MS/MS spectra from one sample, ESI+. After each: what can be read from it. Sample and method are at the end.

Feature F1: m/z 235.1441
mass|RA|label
101.0598|24|C5H9O2+ loss of C8H10N2
176.1072|5|C11H14NO+ loss of C2H5NO
190.1227|100|C12H16NO+ loss of CH3NO
191.1303|6|
235.1452|47|C13H19N2O2+ (precursor)
ID: Likely formula C13H18N2O2 ([M+H]+, ion C13H19N2O2+). (p = 0.87). Eluted at 5.0 min.

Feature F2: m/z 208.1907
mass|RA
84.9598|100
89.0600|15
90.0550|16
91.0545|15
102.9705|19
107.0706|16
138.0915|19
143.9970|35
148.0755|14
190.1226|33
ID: Ion formula probably C10H26NO3+. This spectrum alone may not be enough to confirm it. Eluted at 5.0 min.

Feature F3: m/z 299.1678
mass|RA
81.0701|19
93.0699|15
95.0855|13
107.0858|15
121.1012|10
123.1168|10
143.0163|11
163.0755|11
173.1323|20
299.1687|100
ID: Tentative formulas, best first: C16H27O3S+ 0.71. Assuming C16H27O3S+: fragments: 173.1323 C13H17+, 163.0755 C10H11O2+, 143.0163 C6H7O2S+, 123.1168 C9H15+, 121.1012 C9H13+, 107.0858 C8H11+, 95.0855 C7H11+, 93.0699 C7H9+, 81.0701 C6H9+. Eluted at 5.0 min.

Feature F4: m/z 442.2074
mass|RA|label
343.1544|73|C20H23O5+ loss of CH9NO4
361.1274|70|C19H21O7+ loss of C2H11NO2
361.1651|82|C20H25O6+ loss of CH7NO3
371.1487|61|C21H23O6+ loss of H9NO3
379.1366|50|
389.1135|51|
389.1624|86|
407.1328|95|
407.1797|100|
442.2097|52|C21H32NO9+ (precursor)
ID: Likely formula C21H28O9 ([M+NH4]+, ion C21H32NO9+). (p = 0.89). Eluted at 5.1 min.

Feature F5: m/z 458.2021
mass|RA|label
313.1433|37|C19H21O4+ loss of C2H11NO6
331.1537|39|C19H23O5+ loss of C2H9NO5
341.1380|35|C20H21O5+ loss of CH11NO5
359.1492|70|C20H23O6+ loss of CH9NO4
377.1166|35|
377.1615|55|
387.1414|37|
395.1761|33|
405.1551|82|C21H25O8+ loss of 2 H2O + NH3
423.1696|100|
ID: Likely formula C21H28O10 ([M+NH4]+, ion C21H32NO10+). (p = 0.95). Eluted at 5.1 min.

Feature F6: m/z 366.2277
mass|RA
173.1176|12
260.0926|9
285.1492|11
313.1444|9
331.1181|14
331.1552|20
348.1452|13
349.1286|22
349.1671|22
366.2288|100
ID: By mass alone: 173.1176 C9H17O3+. Eluted at 5.1 min.

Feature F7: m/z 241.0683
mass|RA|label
107.0857|31|
109.1015|30|
121.1012|26|
159.0656|36|C7H11O4+ loss of C2H3NaO2
163.0756|59|
181.0472|100|C7H10NaO4+ loss of C2H4O2
181.0858|24|
205.1223|38|
223.1328|50|
241.0687|84|C9H14NaO6+ (precursor)
ID: Ion formula probably C9H14NaO6+. (p = 0.53). Eluted at 5.2 min.

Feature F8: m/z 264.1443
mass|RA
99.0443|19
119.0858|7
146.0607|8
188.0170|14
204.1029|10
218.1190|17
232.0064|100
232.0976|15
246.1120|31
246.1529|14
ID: The ion is C11H22NO6+. A better scan would help confirm this. Eluted at 5.2 min.

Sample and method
Source given for the study: environmental samples
Instrument: Q Exactive
Material: reef water dissolved organic matter
Setting: coral reef
Data set: Moorea2021 Diel PearlJam Recharge
